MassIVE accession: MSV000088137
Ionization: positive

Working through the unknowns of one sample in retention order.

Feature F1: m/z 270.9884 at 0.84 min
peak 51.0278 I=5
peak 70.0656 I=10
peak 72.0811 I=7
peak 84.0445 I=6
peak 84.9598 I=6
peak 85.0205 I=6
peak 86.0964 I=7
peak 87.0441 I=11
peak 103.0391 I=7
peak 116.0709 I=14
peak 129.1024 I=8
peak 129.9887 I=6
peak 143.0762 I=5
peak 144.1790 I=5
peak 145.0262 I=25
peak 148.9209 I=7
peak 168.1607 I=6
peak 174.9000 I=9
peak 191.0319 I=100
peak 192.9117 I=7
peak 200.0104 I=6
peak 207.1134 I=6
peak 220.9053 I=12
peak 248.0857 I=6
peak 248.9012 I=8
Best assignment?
Losses from the precursor: SO3 to 191.0319. By mass alone: 70.0656 C4H8N+.

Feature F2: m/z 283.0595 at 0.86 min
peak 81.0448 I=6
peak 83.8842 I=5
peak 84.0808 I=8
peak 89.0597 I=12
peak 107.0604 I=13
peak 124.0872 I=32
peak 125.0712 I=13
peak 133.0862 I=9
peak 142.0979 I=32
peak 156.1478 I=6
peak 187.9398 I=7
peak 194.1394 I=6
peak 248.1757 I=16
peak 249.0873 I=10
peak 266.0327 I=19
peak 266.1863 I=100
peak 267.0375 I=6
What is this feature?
Losses from the precursor: NH3 to 266.0327. By mass alone: 133.0862 C6H13O3+, 125.0712 C6H9N2O+, 124.0872 C6H10N3+, 107.0604 C6H7N2+, 89.0597 C4H9O2+, 84.0808 C5H10N+, 81.0448 C4H5N2+.

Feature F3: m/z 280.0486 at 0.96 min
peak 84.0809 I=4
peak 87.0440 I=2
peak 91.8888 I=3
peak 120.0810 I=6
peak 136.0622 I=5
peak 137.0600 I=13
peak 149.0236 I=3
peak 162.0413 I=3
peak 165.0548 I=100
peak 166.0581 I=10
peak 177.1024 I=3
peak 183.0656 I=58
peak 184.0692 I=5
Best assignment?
Best ion formula, uncertain: C9H14NO7S+. Some main peaks are unassigned, so the spectrum may be mixed.

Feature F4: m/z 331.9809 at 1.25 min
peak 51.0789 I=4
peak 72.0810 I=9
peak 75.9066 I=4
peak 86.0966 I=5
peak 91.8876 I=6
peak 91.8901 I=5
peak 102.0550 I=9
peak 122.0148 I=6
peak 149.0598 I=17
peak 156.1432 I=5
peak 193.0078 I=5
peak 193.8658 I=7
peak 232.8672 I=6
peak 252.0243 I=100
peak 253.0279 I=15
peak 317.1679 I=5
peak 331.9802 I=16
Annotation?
Losses from the precursor: SO3 to 252.0243. By mass alone: 102.0550 C4H8NO2+, 86.0966 C5H12N+, 72.0810 C4H10N+. Tentative formulas, best first: C12H11ClNO4S2+ 0.11.

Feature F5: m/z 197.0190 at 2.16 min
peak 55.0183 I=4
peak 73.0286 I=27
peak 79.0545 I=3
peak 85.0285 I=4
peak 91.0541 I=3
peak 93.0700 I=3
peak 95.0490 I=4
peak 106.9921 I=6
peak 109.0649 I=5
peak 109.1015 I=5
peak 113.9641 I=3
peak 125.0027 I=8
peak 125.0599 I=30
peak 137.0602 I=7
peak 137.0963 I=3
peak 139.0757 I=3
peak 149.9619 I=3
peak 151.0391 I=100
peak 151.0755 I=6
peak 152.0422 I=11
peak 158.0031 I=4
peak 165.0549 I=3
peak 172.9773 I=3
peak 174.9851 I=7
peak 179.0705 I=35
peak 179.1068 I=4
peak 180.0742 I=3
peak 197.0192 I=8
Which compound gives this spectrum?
By mass alone: 73.0286 C3H5O2+.

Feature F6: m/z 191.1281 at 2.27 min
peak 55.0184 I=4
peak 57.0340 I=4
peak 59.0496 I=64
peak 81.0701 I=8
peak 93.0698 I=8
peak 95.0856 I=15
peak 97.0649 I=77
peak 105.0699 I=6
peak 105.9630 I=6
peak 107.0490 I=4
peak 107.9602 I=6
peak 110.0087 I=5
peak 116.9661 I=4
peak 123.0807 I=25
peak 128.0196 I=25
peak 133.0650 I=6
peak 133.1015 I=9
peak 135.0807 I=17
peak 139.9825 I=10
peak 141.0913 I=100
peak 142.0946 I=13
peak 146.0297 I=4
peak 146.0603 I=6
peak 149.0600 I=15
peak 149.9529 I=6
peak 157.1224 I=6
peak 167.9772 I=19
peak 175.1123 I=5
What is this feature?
C9H19O4+; most likely C9H18O4 as [M+H]+. No structure assigned. Confidence 0.87.
Peak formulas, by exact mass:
m/z 57.0340 C3H5O+
m/z 59.0496 C3H7O+
m/z 81.0701 C6H9+
m/z 93.0698 C7H9+ (loss of C2H10O4)
m/z 95.0856 C7H11+ (loss of C2H8O4)
m/z 97.0649 C6H9O+ (loss of C3H10O3)
m/z 105.0699 C8H9+ (loss of CH10O4)
m/z 123.0807 C8H11O+ (loss of CH8O3)
m/z 141.0913 C8H13O2+ (loss of CH6O2)
Ranked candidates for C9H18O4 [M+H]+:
4,5-dimethoxy-4,6-dimethyloxan-2-ol, COC1C(C)OC(O)CC1(C)OC 0.29
4,6-dimethoxy-2,4-dimethyloxan-3-ol, COC1CC(C)(OC)C(O)C(C)O1 0.03
something else 0.68

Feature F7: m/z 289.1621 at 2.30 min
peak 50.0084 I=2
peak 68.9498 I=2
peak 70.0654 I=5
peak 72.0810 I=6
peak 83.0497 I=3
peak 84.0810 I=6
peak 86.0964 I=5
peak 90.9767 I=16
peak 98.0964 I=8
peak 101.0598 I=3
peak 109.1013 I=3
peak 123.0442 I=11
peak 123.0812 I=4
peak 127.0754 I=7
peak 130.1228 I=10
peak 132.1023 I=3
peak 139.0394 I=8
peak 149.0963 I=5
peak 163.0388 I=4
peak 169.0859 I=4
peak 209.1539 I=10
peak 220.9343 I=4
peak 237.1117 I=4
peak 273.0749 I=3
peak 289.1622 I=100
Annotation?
By mass alone: 149.0963 C10H13O+, 132.1023 C6H14NO2+, 130.1228 C7H16NO+, 109.1013 C8H13+, 98.0964 C6H12N+, 86.0964 C5H12N+, 84.0810 C5H10N+, 83.0497 C5H7O+, 72.0810 C4H10N+, 70.0654 C4H8N+. Possible markers: 86.0964 (leucine or isoleucine immonium), 84.0810 (lysine or pipecolate immonium), 70.0654 (proline immonium).

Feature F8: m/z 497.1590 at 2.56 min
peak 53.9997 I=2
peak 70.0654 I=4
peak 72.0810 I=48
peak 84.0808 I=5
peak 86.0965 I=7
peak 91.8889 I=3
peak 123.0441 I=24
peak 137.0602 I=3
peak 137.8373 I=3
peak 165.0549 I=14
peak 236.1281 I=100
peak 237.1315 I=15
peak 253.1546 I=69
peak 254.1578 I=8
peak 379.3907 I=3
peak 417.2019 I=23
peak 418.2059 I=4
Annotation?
Losses from the precursor: SO3 to 417.2019. Tentative formulas, best first: C22H29N2O9S+ 0.59. If right, neutral C22H28N2O9S, [M+H]+. Under C22H29N2O9S+: main product ions: 417.2019 C22H29N2O6+, 253.1546 C13H21N2O3+, 236.1281 C13H18NO3+, 165.0549 C9H9O3+, 123.0441 C7H7O2+, 86.0965 C5H12N+, 84.0808 C5H10N+, 72.0810 C4H10N+.
